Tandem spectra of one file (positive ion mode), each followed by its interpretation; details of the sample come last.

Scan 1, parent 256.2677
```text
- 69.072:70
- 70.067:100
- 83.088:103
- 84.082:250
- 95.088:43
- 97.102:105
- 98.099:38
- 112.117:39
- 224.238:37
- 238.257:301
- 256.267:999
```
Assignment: Losses from the precursor: H2O to 238.257. By mass alone: 98.099 C6H12N+, 83.088 C6H11+, 70.067 C4H8N+. RT = 8.7 min

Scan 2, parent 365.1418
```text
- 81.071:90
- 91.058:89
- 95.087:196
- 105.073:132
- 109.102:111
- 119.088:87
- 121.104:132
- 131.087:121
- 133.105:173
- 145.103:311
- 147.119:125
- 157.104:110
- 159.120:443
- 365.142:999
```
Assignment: Tentative composition C22H21O5+. RT = 8.8 min

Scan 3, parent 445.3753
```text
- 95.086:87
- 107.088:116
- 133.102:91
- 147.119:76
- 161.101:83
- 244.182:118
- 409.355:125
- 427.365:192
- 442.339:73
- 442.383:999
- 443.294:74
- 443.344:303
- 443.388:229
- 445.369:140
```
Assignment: Losses from the precursor: H2O to 427.365, 2 H2O to 409.355. RT = 8.8 min

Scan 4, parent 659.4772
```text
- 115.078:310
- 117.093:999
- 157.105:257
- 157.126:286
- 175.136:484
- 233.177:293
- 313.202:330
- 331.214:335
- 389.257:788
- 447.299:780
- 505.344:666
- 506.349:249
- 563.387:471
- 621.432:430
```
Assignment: By mass alone: 115.078 C6H11O2+. RT = 8.8 min

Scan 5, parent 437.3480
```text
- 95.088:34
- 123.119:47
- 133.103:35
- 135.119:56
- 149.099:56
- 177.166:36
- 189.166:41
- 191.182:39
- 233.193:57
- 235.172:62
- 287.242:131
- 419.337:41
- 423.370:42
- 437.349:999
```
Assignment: Formula candidates: C24H45N4O3+, score 0.17. Losses from the precursor: H2O to 419.337. By mass alone: 135.119 C10H15+, 123.119 C9H15+, 95.088 C7H11+. RT = 8.9 min

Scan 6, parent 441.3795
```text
- 95.087:30 "C7H11+"
- 121.103:31 "C9H13+"
- 135.119:50 "C10H15+"
- 137.135:33 "C10H17+"
- 149.098:53 "C10H13O+"
- 177.167:31 "C13H21+"
- 189.167:72 "C14H21+"
- 191.183:32 "C14H23+"
- 233.194:48
- 235.173:171 "C15H23O2+"
- 287.240:104 "C20H31O+"
- 423.369:33 "C30H47O+ loss of H2O"
- 438.352:44
- 441.379:999 "C30H49O2+ precursor"
```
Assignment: [M+H]+ of C30H48O2; probably 11-oxo-alpha-amyrin, CC1CCC2(C)CCC3(C)C(=CC(=O)C4C5(C)CCC(O)C(C)(C)C5CCC43C)C2C1C or a near isomer. Confidence 0.72. RT = 8.9 min.
Structure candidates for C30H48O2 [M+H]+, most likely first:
11-oxo-alpha-amyrin, CC1CCC2(C)CCC3(C)C(=CC(=O)C4C5(C)CCC(O)C(C)(C)C5CCC43C)C2C1C (12%)
11-oxo-beta-amyrin, CC1(C)CCC2(C)CCC3(C)C(=CC(=O)C4C5(C)CCC(O)C(C)(C)C5CCC43C)C2C1 (7%)
something else (81%)

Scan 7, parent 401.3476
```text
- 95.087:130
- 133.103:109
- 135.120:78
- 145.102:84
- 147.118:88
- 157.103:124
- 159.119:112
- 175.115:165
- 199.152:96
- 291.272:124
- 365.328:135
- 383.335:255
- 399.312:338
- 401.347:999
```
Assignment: Losses from the precursor: 2 H2O to 365.328. RT = 9.0 min

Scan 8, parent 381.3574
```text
- 81.071:194 "C6H9+"
- 95.087:306 "C7H11+"
- 105.071:291 "C8H9+"
- 117.072:202 "C9H9+"
- 131.086:340 "C10H11+"
- 133.103:524 "C10H13+"
- 145.103:848 "C11H13+"
- 147.119:623 "C11H15+"
- 157.104:218
- 159.119:999 "C12H15+"
- 161.136:232
- 173.134:205 "C13H17+"
- 199.151:186 "C15H19+"
- 381.357:584 "C28H45+ precursor"
```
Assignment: Likely formula C28H48O2 ([M+H-2H2O]+, ion C28H45+). Confidence 0.72. RT = 9.0 min

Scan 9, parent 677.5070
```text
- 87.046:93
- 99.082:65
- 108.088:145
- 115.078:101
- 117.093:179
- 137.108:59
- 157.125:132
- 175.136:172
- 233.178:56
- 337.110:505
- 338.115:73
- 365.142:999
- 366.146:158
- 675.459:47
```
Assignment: Tentative composition C37H70N2NaO7+. A better scan would help confirm this. RT = 9.0 min

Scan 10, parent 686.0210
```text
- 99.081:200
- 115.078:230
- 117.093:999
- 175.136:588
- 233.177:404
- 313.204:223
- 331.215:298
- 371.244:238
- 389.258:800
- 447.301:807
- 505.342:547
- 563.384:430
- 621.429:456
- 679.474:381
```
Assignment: By mass alone: 115.078 C6H11O2+. RT = 9.0 min

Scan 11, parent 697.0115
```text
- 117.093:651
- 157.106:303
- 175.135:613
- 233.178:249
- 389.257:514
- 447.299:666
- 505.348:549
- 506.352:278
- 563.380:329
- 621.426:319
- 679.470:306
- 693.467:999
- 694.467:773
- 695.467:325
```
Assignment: By mass alone: 117.093 C6H13O2+. RT = 9.1 min

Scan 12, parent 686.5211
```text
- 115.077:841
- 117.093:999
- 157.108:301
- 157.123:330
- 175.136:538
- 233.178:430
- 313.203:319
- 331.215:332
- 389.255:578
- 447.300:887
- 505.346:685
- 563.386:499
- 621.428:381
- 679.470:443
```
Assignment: Formula candidates: C38H72NO9+, score 0.34. RT = 9.1 min

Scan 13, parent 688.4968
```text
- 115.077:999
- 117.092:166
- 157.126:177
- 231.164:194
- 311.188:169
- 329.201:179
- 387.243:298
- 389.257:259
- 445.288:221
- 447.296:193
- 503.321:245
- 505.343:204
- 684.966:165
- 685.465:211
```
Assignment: Not annotated. RT = 9.1 min

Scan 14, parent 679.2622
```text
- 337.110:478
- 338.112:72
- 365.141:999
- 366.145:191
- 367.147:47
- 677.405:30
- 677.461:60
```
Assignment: Formula candidates: C33H43O15+, score 0.43. RT = 9.1 min

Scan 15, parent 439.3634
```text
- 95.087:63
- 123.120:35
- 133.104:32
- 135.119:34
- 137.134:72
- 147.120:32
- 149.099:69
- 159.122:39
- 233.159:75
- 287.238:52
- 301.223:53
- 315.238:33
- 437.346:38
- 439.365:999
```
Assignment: By mass alone: 137.134 C10H17+, 135.119 C10H15+, 95.087 C7H11+. RT = 9.1 min

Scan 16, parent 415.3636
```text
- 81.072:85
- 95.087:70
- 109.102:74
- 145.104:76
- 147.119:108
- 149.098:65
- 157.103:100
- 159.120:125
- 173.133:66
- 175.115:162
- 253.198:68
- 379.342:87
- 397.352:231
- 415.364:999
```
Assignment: Formula candidates: C22H47N4O3+, score 0.08. Losses from the precursor: H2O to 397.352, 2 H2O to 379.342. By mass alone: 95.087 C7H11+. RT = 9.2 min

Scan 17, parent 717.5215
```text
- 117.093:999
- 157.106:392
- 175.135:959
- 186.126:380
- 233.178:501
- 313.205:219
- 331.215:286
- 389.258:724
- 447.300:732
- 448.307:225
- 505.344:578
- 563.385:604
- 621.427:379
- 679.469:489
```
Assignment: No confident match or formula. RT = 9.2 min

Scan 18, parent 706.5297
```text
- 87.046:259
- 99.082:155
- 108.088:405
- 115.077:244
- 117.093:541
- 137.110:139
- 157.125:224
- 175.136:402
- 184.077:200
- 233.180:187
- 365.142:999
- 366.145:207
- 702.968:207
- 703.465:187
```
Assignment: By mass alone: 157.125 C9H17O2+, 137.110 C8H13N2+, 87.046 C4H7O2+. RT = 9.2 min

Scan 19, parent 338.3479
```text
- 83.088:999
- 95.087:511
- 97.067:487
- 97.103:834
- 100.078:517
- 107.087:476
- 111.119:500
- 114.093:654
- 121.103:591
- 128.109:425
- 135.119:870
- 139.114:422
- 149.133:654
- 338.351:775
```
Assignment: By mass alone: 135.119 C10H15+, 128.109 C7H14NO+, 121.103 C9H13+, 111.119 C8H15+, 107.087 C8H11+, 100.078 C5H10NO+, 97.103 C7H13+, 97.067 C6H9O+, 95.087 C7H11+, 83.088 C6H11+. RT = 9.2 min

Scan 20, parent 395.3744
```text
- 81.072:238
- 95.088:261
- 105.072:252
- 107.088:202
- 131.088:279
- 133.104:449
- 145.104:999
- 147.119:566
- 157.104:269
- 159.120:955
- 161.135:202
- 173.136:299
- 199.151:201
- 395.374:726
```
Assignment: By mass alone: 107.088 C8H11+, 95.088 C7H11+, 81.072 C6H9+. RT = 9.2 min

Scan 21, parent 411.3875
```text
- 81.073:106
- 95.088:91 "C7H11+"
- 109.103:999 "C8H13+"
- 110.106:106
- 133.103:90 "C10H13+"
- 135.121:101
- 145.103:131 "C11H13+"
- 147.118:125 "C11H15+"
- 159.120:316
- 161.136:139
- 173.135:188 "C13H17+"
- 175.148:97 "C13H19+"
- 255.213:82
- 395.373:205
```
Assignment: Likely formula C26H50O3 ([M+H]+, ion C26H51O3+). A better scan would help confirm this. Confidence 0.85. RT = 9.3 min

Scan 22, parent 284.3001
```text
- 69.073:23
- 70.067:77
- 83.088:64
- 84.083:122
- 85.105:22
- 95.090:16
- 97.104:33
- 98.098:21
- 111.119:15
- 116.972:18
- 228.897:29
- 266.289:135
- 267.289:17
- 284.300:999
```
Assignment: Reads as inorganic or metal-containing ion. A better scan would help confirm this. Confidence 0.72. RT = 9.4 min

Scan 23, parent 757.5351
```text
- 117.093:36 "C6H13O2+"
- 157.106:21
- 175.137:25
- 184.076:20
- 186.125:20 "C11H17NNa+"
- 233.179:19
- 389.257:34
- 447.303:41
- 505.343:48
- 563.384:34
- 621.428:31
- 679.474:24
- 737.516:21
- 757.534:999 "C42H75N2NaO6P+ precursor"
```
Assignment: Tentative composition C42H75N2NaO6P+. This ion alone may not settle the call. Confidence 0.82. RT = 9.4 min

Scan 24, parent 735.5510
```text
- 87.046:479 "C4H7O2+"
- 99.083:403 "C6H11O+"
- 108.089:798
- 115.078:560 "C6H11O2+"
- 117.093:999 "C6H13O2+"
- 137.109:332
- 157.126:474
- 166.132:165
- 175.136:754
- 176.139:112
- 184.077:293 "C12H10NO+"
- 233.180:360
- 291.222:125
- 733.499:105
```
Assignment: Tentative composition C42H76N2O6P+. A better scan would help confirm this. Confidence 0.80. RT = 9.4 min

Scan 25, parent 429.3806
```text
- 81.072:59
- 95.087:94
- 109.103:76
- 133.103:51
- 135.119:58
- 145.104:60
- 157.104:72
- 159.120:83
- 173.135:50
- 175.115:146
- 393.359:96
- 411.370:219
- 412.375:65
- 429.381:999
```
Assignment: Formula candidates: C23H49N4O3+, score 0.09. Losses from the precursor: H2O to 411.370, 2 H2O to 393.359. By mass alone: 135.119 C10H15+, 109.103 C8H13+, 95.087 C7H11+, 81.072 C6H9+. RT = 9.4 min

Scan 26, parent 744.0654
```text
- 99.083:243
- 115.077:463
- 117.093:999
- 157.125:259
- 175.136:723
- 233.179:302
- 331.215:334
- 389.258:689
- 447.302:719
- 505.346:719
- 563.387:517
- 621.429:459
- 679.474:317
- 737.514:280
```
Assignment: By mass alone: 157.125 C9H17O2+. RT = 9.5 min

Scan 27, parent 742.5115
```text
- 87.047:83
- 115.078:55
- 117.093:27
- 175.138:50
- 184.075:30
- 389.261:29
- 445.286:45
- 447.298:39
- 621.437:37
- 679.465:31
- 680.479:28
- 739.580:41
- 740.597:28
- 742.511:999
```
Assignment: By mass alone: 117.093 C6H13O2+, 115.078 C6H11O2+. RT = 9.6 min

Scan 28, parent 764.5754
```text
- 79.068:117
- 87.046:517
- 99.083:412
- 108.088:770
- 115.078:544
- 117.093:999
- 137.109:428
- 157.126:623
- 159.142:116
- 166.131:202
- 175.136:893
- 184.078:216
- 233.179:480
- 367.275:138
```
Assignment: By mass alone: 137.109 C8H13N2+, 115.078 C6H11O2+, 99.083 C6H11O+, 87.046 C4H7O2+. RT = 9.6 min

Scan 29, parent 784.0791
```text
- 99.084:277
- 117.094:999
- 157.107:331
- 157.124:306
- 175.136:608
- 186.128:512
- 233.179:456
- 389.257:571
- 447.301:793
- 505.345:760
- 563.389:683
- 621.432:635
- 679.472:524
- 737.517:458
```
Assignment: By mass alone: 117.094 C6H13O2+. RT = 9.6 min

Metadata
Organism or sample type: Homo sapiens
MS platform: maXis
Preparation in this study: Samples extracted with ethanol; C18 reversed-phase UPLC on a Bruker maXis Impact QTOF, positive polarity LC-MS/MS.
Run details: material: feces; method: C18 RP-UPLC maXis Impact positive mode; clinical group: healthy late preterm infant
